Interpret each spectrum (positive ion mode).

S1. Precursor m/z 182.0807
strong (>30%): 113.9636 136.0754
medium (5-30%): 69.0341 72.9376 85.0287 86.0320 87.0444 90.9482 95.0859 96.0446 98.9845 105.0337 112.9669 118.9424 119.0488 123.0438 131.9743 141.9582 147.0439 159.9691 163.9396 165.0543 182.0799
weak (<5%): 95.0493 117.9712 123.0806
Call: Composition C9H12NO3+; not identified further. Some main peaks are unassigned, so the spectrum may be mixed. Retention 96 s.

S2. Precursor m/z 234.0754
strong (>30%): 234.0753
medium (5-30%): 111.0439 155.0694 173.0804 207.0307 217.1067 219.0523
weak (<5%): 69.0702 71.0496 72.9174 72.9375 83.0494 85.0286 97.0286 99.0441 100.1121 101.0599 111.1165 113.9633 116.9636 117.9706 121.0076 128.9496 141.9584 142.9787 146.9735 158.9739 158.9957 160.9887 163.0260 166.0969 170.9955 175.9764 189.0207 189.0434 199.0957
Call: Tentative composition C12H12NO4+. This ion alone may not settle the call. Retention 97 s.

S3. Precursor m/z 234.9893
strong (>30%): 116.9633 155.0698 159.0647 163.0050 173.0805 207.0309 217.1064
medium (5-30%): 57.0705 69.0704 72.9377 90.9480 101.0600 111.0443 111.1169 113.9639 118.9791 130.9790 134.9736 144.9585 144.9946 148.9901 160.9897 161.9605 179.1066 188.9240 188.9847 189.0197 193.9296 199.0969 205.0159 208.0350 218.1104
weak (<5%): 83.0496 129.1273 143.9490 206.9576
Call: Losses from the precursor: C2H2O3 to 160.9897. Low-mass fragments fit 111.0443 C6H7O2+. No formula scored well. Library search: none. Retention 119 s.

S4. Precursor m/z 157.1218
strong (>30%): 69.0704 [C5H9+ (loss of C4H8O2)] 81.0704 [C6H9+ (loss of C3H8O2)] 93.0702 [C7H9+ (loss of C2H8O2)] 95.0858 [C7H11+ (loss of C2H6O2)] 97.0649 [C6H9O+ (loss of C3H8O)] 106.9920 111.0804 [C7H11O+ (loss of C2H6O)] 111.1168 [C8H15+ (loss of CH2O2)] 111.9681 115.9639 121.1010 [C9H13+ (loss of 2 H2O)] 139.0749 139.1114 [C9H15O+ (loss of H2O)]
medium (5-30%): 55.0549 [C4H7+ (loss of C5H10O2)] 67.0548 [C5H7+ (loss of C4H10O2)] 68.9977 71.0497 [C4H7O+ (loss of C5H10O)] 78.9975 79.0546 [C6H7+ (loss of C3H10O2)] 83.0496 [C5H7O+ (loss of C4H10O)] 83.0860 [C6H11+ (loss of C3H6O2)] 85.0653 [C5H9O+ (loss of C4H8O)] 88.0760 97.0080 97.1013 [C7H13+ (loss of C2H4O2)] 101.0239 102.0913 105.0184 115.0394 116.0708 125.0027 133.0491 157.1220 [C9H17O2+ (precursor)]
weak (<5%): 74.9380 98.0685 99.0804 [C6H11O+ (loss of C3H6O)]
Call: Likely formula C9H16O2 ([M+H]+, ion C9H17O2+). Retention 456 s.

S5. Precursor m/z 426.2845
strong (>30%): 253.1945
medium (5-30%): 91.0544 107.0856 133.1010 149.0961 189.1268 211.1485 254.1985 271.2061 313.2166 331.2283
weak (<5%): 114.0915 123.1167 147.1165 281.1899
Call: Likely formula C23H36O6 ([M+NH4]+, ion C23H40NO6+). Some main peaks are unassigned, so the spectrum may be mixed. Retention 533 s.

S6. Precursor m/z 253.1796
strong (>30%): 81.0703 [C6H9+ (loss of C9H16O3)] 95.0859 [C7H11+ (loss of C8H14O3)] 101.0600 [C5H9O2+ (loss of C10H16O)] 133.1008 [C10H13+ (loss of C5H12O3)] 155.0853 [C12H11+ (loss of C3H14O3)] 175.1485 [C13H19+ (loss of C2H6O3)] 189.1634 [C14H21+ (loss of CH2O2 + H2O)] 197.1328 211.1479 217.1586 [C15H21O+ (loss of 2 H2O)] 235.1684 [C15H23O2+ (loss of H2O)]
medium (5-30%): 67.0549 [C5H7+ (loss of C10H18O3)] 69.0705 [C5H9+ (loss of C10H16O3)] 90.0235 91.0542 [C7H7+ (loss of C8H18O3)] 93.0703 [C7H9+ (loss of C8H16O3)] 96.0447 98.9844 107.0858 [C8H11+ (loss of C7H14O3)] 109.0648 [C7H9O+ (loss of C8H16O2)] 109.1013 [C8H13+ (loss of C7H12O3)] 119.0858 [C9H11+ (loss of C6H14O3)] 126.0011 135.1167 [C10H15+ (loss of C5H10O3)] 137.0962 [C9H13O+ (loss of C6H12O2)] 141.9960 147.1170 [C11H15+ (loss of C4H10O3)] 159.1169 [C12H15+ (loss of C3H10O3)] 173.1318 [C13H17+ (loss of C2H8O3)] 179.1064 [C11H15O2+ (loss of C4H10O)] 183.1175 [C14H15+ (loss of CH10O3)] 193.1012 193.1589 [C13H21O+ (loss of C2H4O2)] 197.1164 [C11H17O3+ (loss of C4H8)] 207.1736 [C14H23O+ (loss of CH2O2)] 211.1131
Call: Likely formula C15H24O3 ([M+H]+, ion C15H25O3+). Retention 533 s.

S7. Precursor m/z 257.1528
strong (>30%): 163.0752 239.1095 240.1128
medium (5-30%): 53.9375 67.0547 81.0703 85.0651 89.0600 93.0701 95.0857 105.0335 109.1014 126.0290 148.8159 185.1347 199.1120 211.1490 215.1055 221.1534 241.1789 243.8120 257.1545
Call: Tentative composition C17H21O2+. Retention 538 s.

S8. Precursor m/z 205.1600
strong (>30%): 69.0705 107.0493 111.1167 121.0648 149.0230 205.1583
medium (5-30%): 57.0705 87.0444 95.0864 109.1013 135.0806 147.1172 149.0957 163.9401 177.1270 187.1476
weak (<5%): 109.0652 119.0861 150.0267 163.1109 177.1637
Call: Low-mass fragments fit 147.1172 C11H15+, 135.0806 C9H11O+, 111.1167 C8H15+, 109.1013 C8H13+, 107.0493 C7H7O+, 95.0864 C7H11+, 69.0705 C5H9+, 57.0705 C4H9+. No formula scored well. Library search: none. Retention 554 s.

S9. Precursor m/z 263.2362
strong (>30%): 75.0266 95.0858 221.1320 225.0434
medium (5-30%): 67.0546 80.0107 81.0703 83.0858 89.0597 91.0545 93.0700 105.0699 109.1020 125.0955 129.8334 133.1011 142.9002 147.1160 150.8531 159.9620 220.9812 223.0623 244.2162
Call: Tentative composition C18H31O+. Retention 565 s.

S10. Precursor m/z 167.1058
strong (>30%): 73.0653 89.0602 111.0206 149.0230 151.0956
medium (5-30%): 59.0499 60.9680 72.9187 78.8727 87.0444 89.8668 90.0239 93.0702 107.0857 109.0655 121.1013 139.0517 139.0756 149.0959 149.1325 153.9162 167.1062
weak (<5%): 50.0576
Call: Composition C10H15O2+; not identified further. Some main peaks are unassigned, so the spectrum may be mixed. Retention 600 s.

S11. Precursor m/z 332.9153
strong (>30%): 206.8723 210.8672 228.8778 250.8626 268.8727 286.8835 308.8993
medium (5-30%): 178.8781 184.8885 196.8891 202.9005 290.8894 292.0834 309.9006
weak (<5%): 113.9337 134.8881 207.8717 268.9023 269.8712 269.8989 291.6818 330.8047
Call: Reads as inorganic or metal-containing ion. Retention 852 s.

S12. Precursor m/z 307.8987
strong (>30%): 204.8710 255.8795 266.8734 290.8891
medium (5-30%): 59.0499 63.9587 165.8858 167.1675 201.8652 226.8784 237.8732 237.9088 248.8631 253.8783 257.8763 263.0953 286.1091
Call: Reads as inorganic or metal-containing ion. Retention 885 s.

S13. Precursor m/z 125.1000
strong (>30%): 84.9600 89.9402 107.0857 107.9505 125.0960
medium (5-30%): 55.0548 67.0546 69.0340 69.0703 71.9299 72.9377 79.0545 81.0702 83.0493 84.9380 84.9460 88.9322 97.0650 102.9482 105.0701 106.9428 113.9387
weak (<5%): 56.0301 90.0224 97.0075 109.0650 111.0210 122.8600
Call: No formula scored well. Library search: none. Retention 900 s.

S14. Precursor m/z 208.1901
strong (>30%): 59.0498 [C3H7O+ (loss of C7H19NO2)] 73.0652 [C4H9O+ (loss of C6H17NO2)] 84.9600
medium (5-30%): 74.0686 125.9861
weak (<5%): 89.0601 [C4H9O2+ (loss of C6H17NO)] 122.9749 194.9398
Call: Likely formula C10H22O3 ([M+NH4]+, ion C10H26NO3+). Class: Organooxygen compounds. Retention 900 s.

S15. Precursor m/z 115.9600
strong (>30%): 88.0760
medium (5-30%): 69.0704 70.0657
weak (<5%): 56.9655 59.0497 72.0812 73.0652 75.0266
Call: No formula scored well. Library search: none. Retention 900 s.

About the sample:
Listed for the study as a whole: Bacteria, Fungi
Instrument: Q Exactive Plus
Run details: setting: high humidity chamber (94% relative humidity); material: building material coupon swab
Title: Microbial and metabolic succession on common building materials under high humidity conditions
